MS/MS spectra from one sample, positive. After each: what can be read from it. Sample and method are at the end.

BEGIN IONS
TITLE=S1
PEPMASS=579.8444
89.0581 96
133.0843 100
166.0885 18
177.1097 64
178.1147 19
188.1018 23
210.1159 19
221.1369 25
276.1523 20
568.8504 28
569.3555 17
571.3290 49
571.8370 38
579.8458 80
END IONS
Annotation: Small ions: 89.0581 C4H9O2+. Possible markers: 89.0581 (polyethylene glycol unit). Eluted at 3.6 min.

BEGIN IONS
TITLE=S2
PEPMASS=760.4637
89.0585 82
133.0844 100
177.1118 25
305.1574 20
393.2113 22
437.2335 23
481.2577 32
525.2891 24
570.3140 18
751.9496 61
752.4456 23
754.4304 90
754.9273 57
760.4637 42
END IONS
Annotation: Small ions: 89.0585 C4H9O2+. Possible markers: 89.0585 (polyethylene glycol unit). Eluted at 3.6 min.

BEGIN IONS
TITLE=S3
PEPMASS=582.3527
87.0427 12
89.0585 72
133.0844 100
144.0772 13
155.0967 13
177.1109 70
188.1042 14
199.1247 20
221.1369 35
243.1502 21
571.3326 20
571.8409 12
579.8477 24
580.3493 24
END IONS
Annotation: Candidate ion formulas, none certain: C31H53NO7P+ (73% of fragment height). Small ions: 89.0585 C4H9O2+, 87.0427 C4H7O2+. Possible markers: 89.0585 (polyethylene glycol unit). Eluted at 3.6 min.

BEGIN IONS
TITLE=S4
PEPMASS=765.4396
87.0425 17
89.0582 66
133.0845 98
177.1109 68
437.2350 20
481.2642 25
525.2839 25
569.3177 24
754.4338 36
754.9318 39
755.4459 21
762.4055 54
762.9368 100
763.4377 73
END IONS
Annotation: Small ions: 89.0582 C4H9O2+, 87.0425 C4H7O2+. Possible markers: 89.0582 (polyethylene glycol unit). Eluted at 3.6 min.

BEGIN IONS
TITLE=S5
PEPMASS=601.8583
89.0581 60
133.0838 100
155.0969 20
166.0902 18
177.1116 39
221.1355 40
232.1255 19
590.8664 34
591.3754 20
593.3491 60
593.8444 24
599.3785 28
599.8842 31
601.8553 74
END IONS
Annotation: Small ions: 89.0581 C4H9O2+. Possible markers: 89.0581 (polyethylene glycol unit). Eluted at 3.6 min.

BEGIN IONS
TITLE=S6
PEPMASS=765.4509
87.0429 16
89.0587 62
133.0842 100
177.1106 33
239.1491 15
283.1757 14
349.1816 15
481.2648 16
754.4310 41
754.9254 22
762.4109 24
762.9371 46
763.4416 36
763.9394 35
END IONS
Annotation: Small ions: 89.0587 C4H9O2+, 87.0429 C4H7O2+. Possible markers: 89.0587 (polyethylene glycol unit). Eluted at 3.6 min.

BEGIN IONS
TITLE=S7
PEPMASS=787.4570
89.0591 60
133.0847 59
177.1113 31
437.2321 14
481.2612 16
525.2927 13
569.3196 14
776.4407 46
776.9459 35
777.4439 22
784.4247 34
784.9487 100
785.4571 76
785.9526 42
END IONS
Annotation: Small ions: 89.0591 C4H9O2+. Possible markers: 89.0591 (polyethylene glycol unit). Eluted at 3.6 min.

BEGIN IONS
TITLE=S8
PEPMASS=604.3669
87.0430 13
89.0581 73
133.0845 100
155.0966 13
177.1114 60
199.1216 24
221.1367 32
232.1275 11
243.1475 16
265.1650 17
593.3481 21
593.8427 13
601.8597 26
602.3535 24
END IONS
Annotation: Best ion formula, uncertain: C30H54NO11+. This scan alone may not settle the call. Eluted at 3.6 min.
Annotated peaks: 87.0430 = C4H7O2+ | 89.0581 = C4H9O2+ | 133.0845 = C6H13O3+ | 177.1114 = C8H17O4+ | 221.1367 = C10H21O5+ | 265.1650 = C15H23NO3+•

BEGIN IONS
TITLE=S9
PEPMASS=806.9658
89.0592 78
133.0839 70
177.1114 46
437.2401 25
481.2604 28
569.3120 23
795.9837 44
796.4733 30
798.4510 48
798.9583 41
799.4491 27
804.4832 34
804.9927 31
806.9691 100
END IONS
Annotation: Small ions: 89.0592 C4H9O2+. Possible markers: 89.0592 (polyethylene glycol unit). Eluted at 3.6 min.

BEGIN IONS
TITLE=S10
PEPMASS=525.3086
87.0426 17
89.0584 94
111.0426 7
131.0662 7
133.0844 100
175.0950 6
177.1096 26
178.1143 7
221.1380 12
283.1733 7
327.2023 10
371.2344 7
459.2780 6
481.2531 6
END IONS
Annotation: Small ions: 89.0584 C4H9O2+, 87.0426 C4H7O2+. Possible markers: 89.0584 (polyethylene glycol unit). Eluted at 3.6 min.

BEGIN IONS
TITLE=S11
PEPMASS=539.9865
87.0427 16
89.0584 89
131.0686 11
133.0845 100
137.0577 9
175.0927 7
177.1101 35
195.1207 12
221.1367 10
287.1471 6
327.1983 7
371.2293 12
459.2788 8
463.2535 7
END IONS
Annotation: Small ions: 89.0584 C4H9O2+, 87.0427 C4H7O2+. Possible markers: 89.0584 (polyethylene glycol unit). Eluted at 3.6 min.

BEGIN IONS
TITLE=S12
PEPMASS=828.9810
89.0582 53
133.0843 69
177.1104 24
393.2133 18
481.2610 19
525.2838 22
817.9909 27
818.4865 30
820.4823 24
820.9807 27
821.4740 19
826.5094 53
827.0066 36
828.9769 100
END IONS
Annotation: Small ions: 89.0582 C4H9O2+. Possible markers: 89.0582 (polyethylene glycol unit). Eluted at 3.6 min.

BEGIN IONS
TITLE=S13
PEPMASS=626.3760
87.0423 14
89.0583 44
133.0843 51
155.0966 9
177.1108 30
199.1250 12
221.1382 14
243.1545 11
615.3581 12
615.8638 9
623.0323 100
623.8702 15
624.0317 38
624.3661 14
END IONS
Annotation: Small ions: 89.0583 C4H9O2+, 87.0423 C4H7O2+. Possible markers: 89.0583 (polyethylene glycol unit). Eluted at 3.6 min.

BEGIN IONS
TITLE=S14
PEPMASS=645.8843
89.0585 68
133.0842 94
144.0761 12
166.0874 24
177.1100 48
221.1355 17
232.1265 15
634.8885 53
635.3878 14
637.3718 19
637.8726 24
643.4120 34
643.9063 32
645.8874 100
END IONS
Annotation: Small ions: 89.0585 C4H9O2+. Possible markers: 89.0585 (polyethylene glycol unit). Eluted at 3.6 min.

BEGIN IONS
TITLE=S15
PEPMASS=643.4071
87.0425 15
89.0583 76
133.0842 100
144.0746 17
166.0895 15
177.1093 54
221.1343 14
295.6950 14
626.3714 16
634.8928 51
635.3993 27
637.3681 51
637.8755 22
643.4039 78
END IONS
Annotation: Small ions: 144.0746 C5H10N3O2+, 89.0583 C4H9O2+, 87.0425 C4H7O2+. Possible markers: 89.0583 (polyethylene glycol unit). Eluted at 3.6 min.

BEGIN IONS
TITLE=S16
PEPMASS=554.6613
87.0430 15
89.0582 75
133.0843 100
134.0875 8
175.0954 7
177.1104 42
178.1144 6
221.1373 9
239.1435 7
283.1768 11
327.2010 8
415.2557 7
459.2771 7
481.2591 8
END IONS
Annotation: Small ions: 89.0582 C4H9O2+, 87.0430 C4H7O2+. Possible markers: 89.0582 (polyethylene glycol unit). Eluted at 3.7 min.

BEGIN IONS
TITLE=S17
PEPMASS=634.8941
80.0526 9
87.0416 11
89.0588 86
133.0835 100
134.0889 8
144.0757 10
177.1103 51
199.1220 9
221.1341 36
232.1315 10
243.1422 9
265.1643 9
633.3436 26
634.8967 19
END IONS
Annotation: Small ions: 89.0588 C4H9O2+. Possible markers: 89.0588 (polyethylene glycol unit). Eluted at 3.7 min.

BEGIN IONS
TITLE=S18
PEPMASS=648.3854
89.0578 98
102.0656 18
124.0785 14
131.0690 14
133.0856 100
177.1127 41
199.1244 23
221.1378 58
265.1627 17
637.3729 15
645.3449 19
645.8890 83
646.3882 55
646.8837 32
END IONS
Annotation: Small ions: 89.0578 C4H9O2+. Possible markers: 89.0578 (polyethylene glycol unit). Eluted at 3.7 min.

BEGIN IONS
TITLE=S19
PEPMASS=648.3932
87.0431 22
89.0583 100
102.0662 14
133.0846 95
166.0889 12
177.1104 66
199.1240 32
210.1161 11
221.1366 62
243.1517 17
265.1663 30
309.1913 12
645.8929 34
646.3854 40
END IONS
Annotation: Best ion formula, uncertain: C32H58NO12+. This scan alone may not settle the call. Eluted at 3.7 min.
Annotated peaks: 87.0431 = C4H7O2+ | 89.0583 = C4H9O2+ | 133.0846 = C6H13O3+ | 177.1104 = C8H17O4+ | 221.1366 = C10H21O5+ | 265.1663 = C15H23NO3+• | 309.1913 = C17H27NO4+•

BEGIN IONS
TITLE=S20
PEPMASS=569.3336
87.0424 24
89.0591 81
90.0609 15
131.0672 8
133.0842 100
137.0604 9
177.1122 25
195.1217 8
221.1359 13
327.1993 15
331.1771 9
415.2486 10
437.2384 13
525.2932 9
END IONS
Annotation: Small ions: 89.0591 C4H9O2+, 87.0424 C4H7O2+. Possible markers: 89.0591 (polyethylene glycol unit). Eluted at 3.7 min.

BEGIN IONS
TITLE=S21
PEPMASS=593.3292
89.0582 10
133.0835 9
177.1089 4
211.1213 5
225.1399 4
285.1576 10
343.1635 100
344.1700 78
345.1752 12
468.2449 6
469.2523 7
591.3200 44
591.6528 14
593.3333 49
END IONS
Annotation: C33H45N4O6+; most likely C33H44N4O6 as [M+H]+. No structure assigned. Eluted at 3.7 min.
Annotated peaks: 211.1213 = C14H15N2+ | 285.1576 = C17H21N2O2+ | 468.2449 = C26H34N3O5+ | 469.2523 = C28H37O6+ | 593.3333 = C33H45N4O6+ (precursor)
Candidates for C33H44N4O6 [M+H]+, with the chance of each: CCC1=C(C)C(=O)NC1CC1=NC(=Cc2[nH]c(CC3NC(=O)C(CC)C3C)c(C)c2CCC(=O)O)C(CCC(=O)O)=C1C (in silico), p=12% | CCC=C(C)C(Cc1[nH]c(C=C2N=C(CC3NC(=O)C(C)=C3CC)C(C)=C2CCC(=O)O)c(CCC(=O)O)c1C)NC=O, p=4% | other, p=84%

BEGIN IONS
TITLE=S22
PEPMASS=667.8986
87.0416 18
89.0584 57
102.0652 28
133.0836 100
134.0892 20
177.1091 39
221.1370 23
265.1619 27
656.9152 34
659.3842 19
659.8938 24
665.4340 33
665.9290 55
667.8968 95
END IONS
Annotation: Small ions: 89.0584 C4H9O2+. Possible markers: 89.0584 (polyethylene glycol unit). Eluted at 3.7 min.

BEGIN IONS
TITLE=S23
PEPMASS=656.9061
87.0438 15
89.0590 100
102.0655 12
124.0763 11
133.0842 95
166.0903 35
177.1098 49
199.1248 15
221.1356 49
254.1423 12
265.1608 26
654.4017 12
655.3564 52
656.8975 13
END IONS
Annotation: Small ions: 89.0590 C4H9O2+, 87.0438 C4H7O2+. Possible markers: 89.0590 (polyethylene glycol unit). Eluted at 3.7 min.

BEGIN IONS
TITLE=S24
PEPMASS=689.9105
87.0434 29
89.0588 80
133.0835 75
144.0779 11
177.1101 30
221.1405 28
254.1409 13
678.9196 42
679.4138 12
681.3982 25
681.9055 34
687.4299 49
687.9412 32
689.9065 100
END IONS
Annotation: Small ions: 89.0588 C4H9O2+, 87.0434 C4H7O2+. Possible markers: 89.0588 (polyethylene glycol unit). Eluted at 3.7 min.

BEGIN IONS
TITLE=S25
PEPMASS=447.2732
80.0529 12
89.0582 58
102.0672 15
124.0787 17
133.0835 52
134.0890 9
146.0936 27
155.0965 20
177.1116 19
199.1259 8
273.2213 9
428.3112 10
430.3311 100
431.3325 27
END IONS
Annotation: Best ion formula, uncertain: C26H39O6+. This scan alone may not settle the call. Some main peaks are unassigned, so the spectrum may be mixed. Eluted at 3.7 min.

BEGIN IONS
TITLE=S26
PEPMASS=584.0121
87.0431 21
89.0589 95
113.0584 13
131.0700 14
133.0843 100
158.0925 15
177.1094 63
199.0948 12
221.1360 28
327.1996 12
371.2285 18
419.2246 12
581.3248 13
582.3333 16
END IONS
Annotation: Small ions: 89.0589 C4H9O2+, 87.0431 C4H7O2+. Possible markers: 89.0589 (polyethylene glycol unit). Eluted at 3.7 min.

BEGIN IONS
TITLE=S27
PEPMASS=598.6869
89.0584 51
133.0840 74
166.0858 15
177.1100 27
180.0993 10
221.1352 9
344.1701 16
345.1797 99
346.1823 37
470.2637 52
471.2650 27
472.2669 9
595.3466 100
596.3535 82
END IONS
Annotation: Small ions: 166.0858 C9H12NO2+, 89.0584 C4H9O2+. Possible markers: 89.0584 (polyethylene glycol unit). Eluted at 3.7 min.

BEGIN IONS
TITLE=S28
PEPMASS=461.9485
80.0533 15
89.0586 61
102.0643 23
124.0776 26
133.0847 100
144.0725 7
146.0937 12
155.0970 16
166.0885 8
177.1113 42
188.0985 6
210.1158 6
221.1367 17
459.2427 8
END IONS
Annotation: Small ions: 102.0643 C3H8N3O+, 89.0586 C4H9O2+. Possible markers: 89.0586 (polyethylene glycol unit). Eluted at 3.7 min.

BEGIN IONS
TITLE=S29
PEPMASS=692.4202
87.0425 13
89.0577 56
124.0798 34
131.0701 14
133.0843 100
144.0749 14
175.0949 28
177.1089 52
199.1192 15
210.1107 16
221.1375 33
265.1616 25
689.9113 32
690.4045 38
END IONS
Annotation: Best ion formula, uncertain: C34H62NO13+. This scan alone may not settle the call. Eluted at 3.7 min.
Annotated peaks: 87.0425 = C4H7O2+ | 89.0577 = C4H9O2+ | 131.0701 = C6H11O3+ | 133.0843 = C6H13O3+ | 175.0949 = C8H15O4+ | 210.1107 = C11H16NO3+ | 221.1375 = C10H21O5+ | 265.1616 = C12H25O6+

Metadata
Source: Homo sapiens
MS platform: maXis
Study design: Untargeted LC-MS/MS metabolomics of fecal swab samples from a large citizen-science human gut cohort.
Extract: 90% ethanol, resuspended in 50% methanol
Material: feces
Clinical group: healthy
Title: AmericanGut3K dataset
